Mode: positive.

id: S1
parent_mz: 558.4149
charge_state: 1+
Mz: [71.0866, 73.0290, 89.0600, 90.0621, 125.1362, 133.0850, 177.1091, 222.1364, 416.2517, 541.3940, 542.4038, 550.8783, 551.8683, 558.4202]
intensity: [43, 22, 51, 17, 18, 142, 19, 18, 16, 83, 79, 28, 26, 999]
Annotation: C27H60NO10+; most likely C27H56O10 as [M+NH4]+. No structure assigned. This scan alone may not settle the call. RT = 133 s.
Fragment ions: m/z 71.0866 C5H11+; m/z 73.0290 C3H5O2+; m/z 89.0600 C4H9O2+; m/z 133.0850 C6H13O3+; m/z 416.2517 C17H38NO10+; m/z 541.3940 C27H57O10+ loss of NH3; m/z 558.4202 C27H60NO10+ precursor
Chance of each structure for C27H56O10 [M+NH4]+: CCCCCCCCCOCCOCCOCCOCCOCCOCCOCCOCCOCCO (28%); CCCCCC(CCC)OCCOCCOCCOCCOCCOCCOCCOCCOCCO (3%); something else (69%)

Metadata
Source: Antarctic bacteria
Instrument: Agilent QTOF
This injection: treatment: sodium nitroprusside (SNP)
Project: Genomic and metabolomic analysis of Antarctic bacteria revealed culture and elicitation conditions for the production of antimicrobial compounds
